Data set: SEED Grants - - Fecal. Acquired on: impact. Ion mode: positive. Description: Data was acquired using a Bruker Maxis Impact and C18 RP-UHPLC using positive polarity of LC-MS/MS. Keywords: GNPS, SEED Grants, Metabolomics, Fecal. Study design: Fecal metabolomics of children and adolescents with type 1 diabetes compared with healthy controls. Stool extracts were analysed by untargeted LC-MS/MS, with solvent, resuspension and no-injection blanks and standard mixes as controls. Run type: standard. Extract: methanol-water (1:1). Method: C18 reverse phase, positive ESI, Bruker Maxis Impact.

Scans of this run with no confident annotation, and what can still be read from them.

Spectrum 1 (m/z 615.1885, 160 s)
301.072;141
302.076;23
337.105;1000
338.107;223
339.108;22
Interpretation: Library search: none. Formula candidates: C27H35O16+ (score 0.16, explains 95%); C34H31O11+ (score 0.13, explains 95%).

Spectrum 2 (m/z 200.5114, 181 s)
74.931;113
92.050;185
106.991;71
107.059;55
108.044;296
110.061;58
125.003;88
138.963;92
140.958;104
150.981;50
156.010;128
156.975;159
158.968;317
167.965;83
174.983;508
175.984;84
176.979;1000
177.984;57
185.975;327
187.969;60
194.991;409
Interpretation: Likely inorganic or metal-containing ion.

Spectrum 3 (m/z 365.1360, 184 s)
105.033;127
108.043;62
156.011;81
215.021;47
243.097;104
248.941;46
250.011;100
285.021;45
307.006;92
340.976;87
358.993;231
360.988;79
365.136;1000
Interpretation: Best ion formula, uncertain: C20H22NaO5+. This ion alone may not settle the call.

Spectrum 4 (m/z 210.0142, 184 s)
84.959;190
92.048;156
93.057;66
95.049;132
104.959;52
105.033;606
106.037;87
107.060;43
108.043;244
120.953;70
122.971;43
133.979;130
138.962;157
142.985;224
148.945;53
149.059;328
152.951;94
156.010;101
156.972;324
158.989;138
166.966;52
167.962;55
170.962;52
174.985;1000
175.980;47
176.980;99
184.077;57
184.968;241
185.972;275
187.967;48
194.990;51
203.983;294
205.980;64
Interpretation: Likely inorganic or metal-containing ion.

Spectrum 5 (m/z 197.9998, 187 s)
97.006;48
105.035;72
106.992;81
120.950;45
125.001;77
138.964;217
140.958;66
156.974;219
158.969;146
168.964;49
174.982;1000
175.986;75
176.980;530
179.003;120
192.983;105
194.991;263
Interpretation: Likely inorganic or metal-containing ion.

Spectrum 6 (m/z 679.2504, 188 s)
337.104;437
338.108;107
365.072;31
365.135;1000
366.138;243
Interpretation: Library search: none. Formula candidates: C29H43O18+ (score 0.13, explains 100%).

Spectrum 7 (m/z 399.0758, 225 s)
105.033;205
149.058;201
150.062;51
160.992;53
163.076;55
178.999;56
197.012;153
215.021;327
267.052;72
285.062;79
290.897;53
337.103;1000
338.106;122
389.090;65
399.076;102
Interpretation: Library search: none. Formula candidates: C18H15N4O5S+ (score 0.11, explains 84%).

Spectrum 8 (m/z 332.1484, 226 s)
105.033;251 "C7H5O+"
149.059;1000 "C9H9O2+"
150.062;102
250.935;27
Interpretation: [M+NH4]+ of C18H18O5; probably Diethylene glycol dibenzoate, O=C(OCCOCCOC(=O)c1ccccc1)c1ccccc1 or a near isomer. Class: Benzene and substituted derivatives.
Structure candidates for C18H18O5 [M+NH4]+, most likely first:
- Diethylene glycol dibenzoate, O=C(OCCOCCOC(=O)c1ccccc1)c1ccccc1: 49%
- none of these: 51%

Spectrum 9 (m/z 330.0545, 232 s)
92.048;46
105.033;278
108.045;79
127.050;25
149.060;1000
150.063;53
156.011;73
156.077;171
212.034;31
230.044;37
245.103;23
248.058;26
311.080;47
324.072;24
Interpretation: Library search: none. Formula candidates: C15H12N3O4S+ (score 0.68, explains 84%). The first would be C15H11N3O4S as [M+H]+. Under C15H12N3O4S+: fragments: 156.011 C6H6NO2S+, 149.060 C9H9O2+, 108.045 C6H6NO+, 105.033 C7H5O+, 92.048 C6H6N+.

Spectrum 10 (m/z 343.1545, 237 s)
105.033;1000 "C7H5O+"
163.075;811 "C10H11O2+"
164.078;97
197.011;39
252.909;51
270.924;55
341.266;137
Interpretation: [M+H]+ of C20H22O5; probably Di(propylene glycol) dibenzoate, CC(COCC(C)OC(=O)c1ccccc1)OC(=O)c1ccccc1 or a near isomer. Class: Benzene and substituted derivatives.
Structure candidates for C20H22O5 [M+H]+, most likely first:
- Di(propylene glycol) dibenzoate, CC(COCC(C)OC(=O)c1ccccc1)OC(=O)c1ccccc1: 46%
- 2-(2-benzoyloxypropoxy)propyl benzoate, CC(COC(=O)c1ccccc1)OCC(C)OC(=O)c1ccccc1: 11%
- 3-(3-benzoyloxypropoxy)propyl benzoate, O=C(OCCCOCCCOC(=O)c1ccccc1)c1ccccc1: 10%
- 2-(1-benzoyloxypropan-2-yloxy)propyl benzoate, CC(COC(=O)c1ccccc1)OC(C)COC(=O)c1ccccc1: 9%
- none of these: 24%

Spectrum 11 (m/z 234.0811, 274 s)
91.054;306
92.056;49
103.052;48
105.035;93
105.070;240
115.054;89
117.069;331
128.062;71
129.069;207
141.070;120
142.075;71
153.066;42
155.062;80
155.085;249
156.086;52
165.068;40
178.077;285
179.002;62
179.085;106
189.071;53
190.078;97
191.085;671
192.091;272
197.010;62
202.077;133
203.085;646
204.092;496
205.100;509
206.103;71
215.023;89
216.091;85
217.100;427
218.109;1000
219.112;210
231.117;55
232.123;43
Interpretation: Likely calcium adduct ion: CaC11H16NO2+.

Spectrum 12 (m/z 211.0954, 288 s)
84.960;273
95.049;102 "C6H7O+"
105.034;1000 "C7H5O+ benzoyl"
133.976;56
142.983;109
149.058;412 "C9H9O2+ (loss of C2H6O2)"
150.060;52
161.957;65
174.982;75
179.002;71
188.975;51
Interpretation: [M+H]+ of C11H14O4, probably 2-(2-Hydroxyethoxy)ethyl benzoate, O=C(OCCOCCO)c1ccccc1. Class: Benzene and substituted derivatives.
Structure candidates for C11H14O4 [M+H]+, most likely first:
- 2-(2-Hydroxyethoxy)ethyl benzoate, O=C(OCCOCCO)c1ccccc1: 71%
- none of these: 29%

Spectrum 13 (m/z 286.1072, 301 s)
184.111;91 "C13H14N+"
212.106;161 "C14H14NO+ (loss of C2H2O3)"
213.109;24
268.096;1000 "C16H14NO3+ (loss of H2O)"
269.100;146
286.107;72 "C16H16NO4+ (precursor)"
Interpretation: [M+H]+ of C16H15NO4, probably Coumarin 343, O=C(O)c1cc2cc3c4c(c2oc1=O)CCCN4CCC3. Class: Coumarins and derivatives.
Structure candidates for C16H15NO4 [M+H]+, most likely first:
- Coumarin 343, O=C(O)c1cc2cc3c4c(c2oc1=O)CCCN4CCC3: 82%
- none of these: 18%

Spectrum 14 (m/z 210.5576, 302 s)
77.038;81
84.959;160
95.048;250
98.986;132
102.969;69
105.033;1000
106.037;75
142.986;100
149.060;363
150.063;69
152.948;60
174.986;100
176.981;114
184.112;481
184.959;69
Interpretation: Likely inorganic or metal-containing ion. This scan alone may not settle the call.

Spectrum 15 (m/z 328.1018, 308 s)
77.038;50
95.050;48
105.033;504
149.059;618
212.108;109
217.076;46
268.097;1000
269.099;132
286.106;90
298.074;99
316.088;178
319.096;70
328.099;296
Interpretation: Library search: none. Formula candidates: C18H18NO3S+ (score 0.48, explains 81%).

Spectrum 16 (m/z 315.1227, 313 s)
105.033;398 "C7H5O+"
106.037;24
149.059;1000 "C9H9O2+"
150.064;101
Interpretation: [M+H]+ of C18H18O5; probably Diethylene glycol dibenzoate, O=C(OCCOCCOC(=O)c1ccccc1)c1ccccc1 or a near isomer.
Structure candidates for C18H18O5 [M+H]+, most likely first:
- Diethylene glycol dibenzoate, O=C(OCCOCCOC(=O)c1ccccc1)c1ccccc1: 42%
- none of these: 58%
